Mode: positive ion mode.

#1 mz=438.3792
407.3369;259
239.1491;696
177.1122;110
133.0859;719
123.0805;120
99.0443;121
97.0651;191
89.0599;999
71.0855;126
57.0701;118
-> C23H52NO6+; most likely C23H48O6 as [M+NH4]+. No structure assigned. Class: Organooxygen compounds. This scan alone may not settle the call. Estimated probability 0.91. It comes off at 13.8 min.
Assigned peaks: 57.0701 = C4H9+ | 71.0855 = C5H11+ | 97.0651 = C6H9O+ | 99.0443 = C5H7O2+ | 239.1491 = C10H23O6+ | 407.3369 = C22H47O6+ (loss of CH5N)
Structure candidates for C23H48O6 [M+NH4]+, most likely first: 2-[2-[2-[2-(2-tridecoxyethoxy)ethoxy]ethoxy]ethoxy]ethanol, CCCCCCCCCCCCCOCCOCCOCCOCCOCCO: 19% | CCCCCCCCCCCC(C)OCCOCCOCCOCCOCCO (in silico): 5% | something else: 76%

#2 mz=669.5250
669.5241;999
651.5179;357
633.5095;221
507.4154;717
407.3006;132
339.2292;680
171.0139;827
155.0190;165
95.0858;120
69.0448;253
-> Fragments with one fitting formula: 95.0858 C7H11+, 69.0448 C3H5N2+. It comes off at 13.8 min.

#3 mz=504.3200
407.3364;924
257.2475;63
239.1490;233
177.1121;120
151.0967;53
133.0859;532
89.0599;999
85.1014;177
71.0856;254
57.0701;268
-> [M+NH4]+ of C22H46O9S; probably C12-alkyl-5-ethoxy-sulfate, CCCCCCCCCCCCOCCOCCOCCOCCOCCOS(=O)(=O)O or a near isomer. Class: Organic sulfuric acids and derivatives. Estimated probability 0.73. It comes off at 13.8 min.
Assigned peaks: 57.0701 = C4H9+ | 71.0856 = C5H11+ | 85.1014 = C6H13+ | 89.0599 = C4H9O2+ | 133.0859 = C6H13O3+ | 151.0967 = C6H15O4+ | 177.1121 = C8H17O4+ | 239.1490 = C10H23O6+ | 257.2475 = C16H33O2+ | 407.3364 = C22H47O6+ (loss of H3NO3S)
Structure candidates for C22H46O9S [M+NH4]+, most likely first: C12-alkyl-5-ethoxy-sulfate, CCCCCCCCCCCCOCCOCCOCCOCCOCCOS(=O)(=O)O: 73% | something else: 27%

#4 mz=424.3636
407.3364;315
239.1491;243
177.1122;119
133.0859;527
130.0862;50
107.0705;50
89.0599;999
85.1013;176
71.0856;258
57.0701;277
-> [M+NH4]+ of C22H46O6; probably Laureth-5, CCCCCCCCCCCCOCCOCCOCCOCCOCCO or a near isomer. Class: Organooxygen compounds. Estimated probability 0.80. It comes off at 13.8 min.
Assigned peaks: 57.0701 = C4H9+ | 71.0856 = C5H11+ | 85.1013 = C6H13+ | 107.0705 = C4H11O3+ | 239.1491 = C10H23O6+ | 407.3364 = C22H47O6+ (loss of NH3)
Structure candidates for C22H46O6 [M+NH4]+, most likely first: Laureth-5, CCCCCCCCCCCCOCCOCCOCCOCCOCCO: 80% | something else: 20%

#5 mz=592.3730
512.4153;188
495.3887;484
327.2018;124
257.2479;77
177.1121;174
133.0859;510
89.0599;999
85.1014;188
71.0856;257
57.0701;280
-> Tentatively CCCCCCCCCCCCOCCOCCOCCOCCOCCOCCOCCOS(=O)(=O)O or a related isomer (C26H54O11S, [M+NH4]+). Class: Organic sulfuric acids and derivatives. Estimated probability 0.55. It comes off at 13.9 min.
Assigned peaks: 57.0701 = C4H9+ | 71.0856 = C5H11+ | 85.1014 = C6H13+ | 89.0599 = C4H9O2+ | 133.0859 = C6H13O3+ | 177.1121 = C8H17O4+ | 257.2479 = C16H33O2+ | 327.2018 = C14H31O8+ | 495.3887 = C26H55O8+ (loss of H3NO3S)
Structure candidates for C26H54O11S [M+NH4]+, most likely first: CCCCCCCCCCCCOCCOCCOCCOCCOCCOCCOCCOS(=O)(=O)O: 55% | something else: 45%

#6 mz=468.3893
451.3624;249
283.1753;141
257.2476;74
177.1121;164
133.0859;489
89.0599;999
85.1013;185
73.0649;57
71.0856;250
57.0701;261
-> Tentatively Hexaethylene glycol monododecyl ether, CCCCCCCCCCCCOCCOCCOCCOCCOCCOCCO or a related isomer (C24H50O7, [M+NH4]+). Class: Organooxygen compounds. Estimated probability 0.53. It comes off at 13.9 min.
Assigned peaks: 57.0701 = C4H9+ | 71.0856 = C5H11+ | 73.0649 = C4H9O+ | 85.1013 = C6H13+ | 257.2476 = C16H33O2+ | 283.1753 = C12H27O7+
Structure candidates for C24H50O7 [M+NH4]+, most likely first: Hexaethylene glycol monododecyl ether, CCCCCCCCCCCCOCCOCCOCCOCCOCCOCCO: 35% | something else: 65%

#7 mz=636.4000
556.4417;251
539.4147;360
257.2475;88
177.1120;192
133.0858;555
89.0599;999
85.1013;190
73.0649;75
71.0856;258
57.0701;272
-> C28H62NO12S+; most likely C28H58O12S as [M+NH4]+. No structure assigned. Class: Organic sulfuric acids and derivatives. Estimated probability 0.81. It comes off at 13.9 min.
Assigned peaks: 57.0701 = C4H9+ | 71.0856 = C5H11+ | 73.0649 = C4H9O+ | 85.1013 = C6H13+ | 89.0599 = C4H9O2+ | 133.0858 = C6H13O3+ | 177.1120 = C8H17O4+ | 257.2475 = C16H33O2+
Structure candidates for C28H58O12S [M+NH4]+, most likely first: CCCCCCCCCCCCOCCOCCOCCOCCOCCOCCOCCOCCOS(=O)(=O)O: 50% | something else: 50%

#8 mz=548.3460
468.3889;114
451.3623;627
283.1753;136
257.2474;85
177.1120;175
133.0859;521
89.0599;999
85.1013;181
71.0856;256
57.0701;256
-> Tentatively CCCCCCCCCCCCOCCOCCOCCOCCOCCOCCOS(=O)(=O)O or a related isomer (C24H50O10S, [M+NH4]+). Class: Organic sulfuric acids and derivatives. Estimated probability 0.58. It comes off at 13.9 min.
Assigned peaks: 57.0701 = C4H9+ | 71.0856 = C5H11+ | 85.1013 = C6H13+ | 89.0599 = C4H9O2+ | 133.0859 = C6H13O3+ | 177.1120 = C8H17O4+ | 257.2474 = C16H33O2+ | 283.1753 = C12H27O7+
Structure candidates for C24H50O10S [M+NH4]+, most likely first: CCCCCCCCCCCCOCCOCCOCCOCCOCCOCCOS(=O)(=O)O: 58% | something else: 42%

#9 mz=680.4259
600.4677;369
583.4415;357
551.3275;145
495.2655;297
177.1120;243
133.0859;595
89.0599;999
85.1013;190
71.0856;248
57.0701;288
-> Tentatively CCCCCCCCCCCCOCCOCCOCCOCCOCCOCCOCCOCCOCCOS(=O)(=O)O or a related isomer (C30H62O13S, [M+NH4]+). Class: Organic sulfuric acids and derivatives. Estimated probability 0.54. It comes off at 13.9 min.
Assigned peaks: 57.0701 = C4H9+ | 71.0856 = C5H11+ | 85.1013 = C6H13+ | 89.0599 = C4H9O2+ | 133.0859 = C6H13O3+ | 177.1120 = C8H17O4+ | 551.3275 = C27H51O9S+ | 583.4415 = C30H63O10+ (loss of H3NO3S)
Structure candidates for C30H62O13S [M+NH4]+, most likely first: CCCCCCCCCCCCOCCOCCOCCOCCOCCOCCOCCOCCOCCOS(=O)(=O)O: 54% | something else: 46%

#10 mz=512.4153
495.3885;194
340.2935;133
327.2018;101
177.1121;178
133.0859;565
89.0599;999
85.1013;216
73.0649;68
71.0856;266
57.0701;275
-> Tentatively Dodecylheptaglycol, CCCCCCCCCCCCOCCOCCOCCOCCOCCOCCOCCO or a related isomer (C26H54O8, [M+NH4]+). Class: Organooxygen compounds. Estimated probability 0.52. It comes off at 13.9 min.
Assigned peaks: 57.0701 = C4H9+ | 71.0856 = C5H11+ | 73.0649 = C4H9O+ | 85.1013 = C6H13+ | 89.0599 = C4H9O2+ | 133.0859 = C6H13O3+ | 177.1121 = C8H17O4+ | 327.2018 = C14H31O8+
Structure candidates for C26H54O8 [M+NH4]+, most likely first: Dodecylheptaglycol, CCCCCCCCCCCCOCCOCCOCCOCCOCCOCCOCCO: 32% | something else: 68%

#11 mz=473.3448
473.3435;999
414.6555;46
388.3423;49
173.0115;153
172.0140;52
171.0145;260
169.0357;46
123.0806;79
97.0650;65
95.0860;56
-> The ion is C24H50NaO7+. Another ion of the same compound would help confirm this. It comes off at 13.9 min.

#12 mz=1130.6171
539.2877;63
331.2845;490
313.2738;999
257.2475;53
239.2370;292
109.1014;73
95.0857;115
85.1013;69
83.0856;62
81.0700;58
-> Tentatively the lipid SQMG 16:0 (C25H48O11S, [2M+NH4]+). Another ion of the same compound would help confirm this. Estimated probability 0.60. It comes off at 13.9 min.
Assigned peaks: 81.0700 = C6H9+ | 83.0856 = C6H11+ | 85.1013 = C6H13+ | 95.0857 = C7H11+ | 109.1014 = C8H13+ | 239.2370 = C16H31O+ | 257.2475 = C16H33O2+ | 313.2738 = C19H37O3+ | 331.2845 = C19H39O4+

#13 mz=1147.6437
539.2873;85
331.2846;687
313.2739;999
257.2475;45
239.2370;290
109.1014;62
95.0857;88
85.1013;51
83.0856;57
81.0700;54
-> Fragments with one fitting formula: 109.1014 C8H13+, 95.0857 C7H11+, 85.1013 C6H13+, 83.0856 C6H11+, 81.0700 C6H9+. It comes off at 13.9 min.

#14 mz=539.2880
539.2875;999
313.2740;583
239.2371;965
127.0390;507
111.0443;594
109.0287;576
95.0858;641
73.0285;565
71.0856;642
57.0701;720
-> Fragments with one fitting formula: 127.0390 C6H7O3+, 111.0443 C6H7O2+, 109.0287 C6H5O2+, 95.0858 C7H11+, 73.0285 C3H5O2+, 71.0856 C5H11+, 57.0701 C4H9+. It comes off at 13.9 min.

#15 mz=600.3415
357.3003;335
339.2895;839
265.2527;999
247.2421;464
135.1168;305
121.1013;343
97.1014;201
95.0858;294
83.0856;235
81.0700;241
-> Tentatively the lipid SQMG 18:1 (C27H50O11S, [M+NH4]+). Estimated probability 0.57. It comes off at 13.9 min.
Assigned peaks: 81.0700 = C6H9+ | 83.0856 = C6H11+ | 95.0858 = C7H11+ | 97.1014 = C7H13+ | 135.1168 = C10H15+ | 247.2421 = C18H31+ | 265.2527 = C18H33O+ | 339.2895 = C21H39O3+ | 357.3003 = C21H41O4+

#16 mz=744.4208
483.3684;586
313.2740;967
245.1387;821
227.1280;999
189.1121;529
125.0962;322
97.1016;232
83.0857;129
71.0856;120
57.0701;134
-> Tentatively the lipid SQDG 25:1;O2 (C34H62O14S, [M+NH4]+). Estimated probability 0.90. It comes off at 14.0 min.
Assigned peaks: 57.0701 = C4H9+ | 71.0856 = C5H11+ | 83.0857 = C6H11+ | 97.1016 = C7H13+ | 125.0962 = C8H13O+ | 189.1121 = C9H17O4+ | 227.1280 = C12H19O4+ | 245.1387 = C12H21O5+ | 313.2740 = C19H37O3+ | 483.3684 = C28H51O6+

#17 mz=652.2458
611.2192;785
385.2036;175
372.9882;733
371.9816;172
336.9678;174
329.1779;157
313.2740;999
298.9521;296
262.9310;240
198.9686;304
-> No annotation. It comes off at 14.0 min.

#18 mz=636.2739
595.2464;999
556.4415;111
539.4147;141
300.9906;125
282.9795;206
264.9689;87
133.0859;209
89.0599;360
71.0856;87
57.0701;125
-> Fragments with one fitting formula: 133.0859 C6H13O3+, 89.0599 C4H9O2+, 71.0856 C5H11+, 57.0701 C4H9+. It comes off at 14.0 min.

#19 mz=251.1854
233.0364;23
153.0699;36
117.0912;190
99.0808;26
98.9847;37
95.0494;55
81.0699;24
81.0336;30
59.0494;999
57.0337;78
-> Tentatively Tetrapropylene glycol, CC(O)COC(C)COC(C)COC(C)CO or a related isomer (C12H26O5, [M+H]+). Estimated probability 0.51. It comes off at 14.2 min.
Assigned peaks: 57.0337 = C3H5O+ | 59.0494 = C3H7O+ | 95.0494 = C6H7O+ | 117.0912 = C6H13O2+
Structure candidates for C12H26O5 [M+H]+, most likely first: Tetrapropylene glycol, CC(O)COC(C)COC(C)COC(C)CO: 32% | CC(O)COCC(C)OC(C)COCC(C)O: 7% | 1-[2-[2-(2-hydroxypropoxy)propoxy]propoxy]propan-2-ol, CC(O)COCC(C)OCC(C)OCC(C)O: 6% | 3-[3-[3-(3-hydroxypropoxy)propoxy]propoxy]propan-1-ol, OCCCOCCCOCCCOCCCO: 4% | something else: 51%

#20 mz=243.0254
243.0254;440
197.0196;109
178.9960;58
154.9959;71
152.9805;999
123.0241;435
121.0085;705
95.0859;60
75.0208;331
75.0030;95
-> Losses from the precursor: CH2O2 to 197.0196. It comes off at 14.3 min.

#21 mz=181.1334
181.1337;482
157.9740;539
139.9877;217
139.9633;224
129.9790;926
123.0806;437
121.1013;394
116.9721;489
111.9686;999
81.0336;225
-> Fragments with one fitting formula: 81.0336 C5H5O+. It comes off at 14.4 min.

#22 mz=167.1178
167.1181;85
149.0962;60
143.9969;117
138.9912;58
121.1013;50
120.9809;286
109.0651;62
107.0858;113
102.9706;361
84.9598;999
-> Best ion formula, uncertain: C9H15N2O+. The call may need more than this one scan. Much of the strong signal is not assigned to this ion. It comes off at 14.4 min.

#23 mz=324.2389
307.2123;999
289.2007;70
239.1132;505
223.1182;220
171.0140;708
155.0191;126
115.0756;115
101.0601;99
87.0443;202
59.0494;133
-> Losses from the precursor: NH3 to 307.2123. Fragments with one fitting formula: 115.0756 C6H11O2+, 101.0601 C5H9O2+, 87.0443 C4H7O2+, 59.0494 C3H7O+. It comes off at 14.7 min.

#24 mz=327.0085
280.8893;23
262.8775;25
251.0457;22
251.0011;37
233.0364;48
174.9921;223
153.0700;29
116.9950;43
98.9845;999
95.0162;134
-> Best ion formula, uncertain: C9H19Cl3O4P+. It comes off at 14.7 min.

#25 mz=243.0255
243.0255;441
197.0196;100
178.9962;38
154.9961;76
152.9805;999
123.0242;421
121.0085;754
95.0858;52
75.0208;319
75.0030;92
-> Losses from the precursor: CH2O2 to 197.0196. It comes off at 15.6 min.

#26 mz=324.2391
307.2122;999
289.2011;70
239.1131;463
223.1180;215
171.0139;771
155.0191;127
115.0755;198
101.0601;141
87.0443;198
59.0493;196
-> Losses from the precursor: NH3 to 307.2122. Fragments with one fitting formula: 115.0755 C6H11O2+, 101.0601 C5H9O2+, 87.0443 C4H7O2+, 59.0493 C3H7O+. It comes off at 15.9 min.

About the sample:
MS platform: Q Exactive
Method: positive mode, Q Exactive, MS2 DDA
Run type: pooled QC
Title: DOM LCMS Interlab Ring Trial - Lab 2
